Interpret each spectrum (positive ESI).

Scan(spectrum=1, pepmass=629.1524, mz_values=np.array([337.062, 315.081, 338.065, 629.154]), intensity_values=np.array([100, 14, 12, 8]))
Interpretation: Tentative formulas, best first: C30H29O15+ (score 0.33, explains 95%). It comes off at 0.3 min.

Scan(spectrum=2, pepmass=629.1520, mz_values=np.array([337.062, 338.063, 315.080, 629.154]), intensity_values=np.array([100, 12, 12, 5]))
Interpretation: Tentative formulas, best first: C30H29O15+ (score 0.35, explains 95%). It comes off at 0.3 min.

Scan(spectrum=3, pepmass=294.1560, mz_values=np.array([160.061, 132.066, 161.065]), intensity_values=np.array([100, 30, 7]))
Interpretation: Likely formula C12H23NO7 ([M+H]+, ion C12H24NO7+). Class: Carboxylic acids and derivatives. It comes off at 0.4 min.
Peaks:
- 132.066 C5H10NO3+
- 160.061 C6H10NO4+

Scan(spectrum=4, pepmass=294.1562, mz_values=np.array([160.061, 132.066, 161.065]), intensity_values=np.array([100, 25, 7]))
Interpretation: Likely formula C12H23NO7 ([M+H]+, ion C12H24NO7+). Class: Carboxylic acids and derivatives. It comes off at 0.4 min.
Peaks:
- 132.066 C5H10NO3+
- 160.061 C6H10NO4+

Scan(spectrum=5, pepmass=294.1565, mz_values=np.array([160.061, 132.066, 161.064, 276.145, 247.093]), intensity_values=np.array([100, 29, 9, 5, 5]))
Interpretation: Likely formula C12H23NO7 ([M+H]+, ion C12H24NO7+). Class: Carboxylic acids and derivatives. It comes off at 0.4 min.
Peaks:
- 132.066 C5H10NO3+
- 160.061 C6H10NO4+
- 276.145 C12H22NO6+ (loss of H2O)

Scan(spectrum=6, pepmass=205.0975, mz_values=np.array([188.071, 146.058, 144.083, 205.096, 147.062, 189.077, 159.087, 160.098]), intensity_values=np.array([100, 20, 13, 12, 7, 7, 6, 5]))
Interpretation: [M+H]+ of C11H12N2O2, probably Tryptophan, NC(Cc1c[nH]c2ccccc12)C(=O)O. Class: Indoles and derivatives. It comes off at 1.2 min.
Chance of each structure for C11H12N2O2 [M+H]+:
- Tryptophan, NC(Cc1c[nH]c2ccccc12)C(=O)O 0.83
- something else 0.17
Peaks:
- 146.058 C9H8NO+ (loss of C2H5NO)
- 188.071 C11H10NO2+ (loss of NH3)
- 205.096 C11H13N2O2+ precursor

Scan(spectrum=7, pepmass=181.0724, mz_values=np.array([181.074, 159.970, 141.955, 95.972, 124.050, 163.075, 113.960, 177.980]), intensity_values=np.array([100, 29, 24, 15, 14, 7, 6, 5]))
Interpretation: Ion formula C7H9N4O2+; adduct and structure open. A better scan would help confirm this. It comes off at 1.6 min.

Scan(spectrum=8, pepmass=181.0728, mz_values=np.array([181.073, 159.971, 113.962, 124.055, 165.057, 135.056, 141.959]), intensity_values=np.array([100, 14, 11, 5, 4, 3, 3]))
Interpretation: Ion formula C7H9N4O2+; adduct and structure open. A better scan would help confirm this. It comes off at 1.7 min.

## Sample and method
Organism: Homo sapiens
MS platform: maXis
Preparation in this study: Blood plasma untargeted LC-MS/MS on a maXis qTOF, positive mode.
This injection: material: blood plasma; time: 030 min after dosing; clinical group: after antibiotics; method: LC-MS/MS positive mode maXis; treatment: probe drugs (omeprazole, dextromethorphan, caffeine, midazolam)
Study: INN - Drug Metabolism Blood
Keywords: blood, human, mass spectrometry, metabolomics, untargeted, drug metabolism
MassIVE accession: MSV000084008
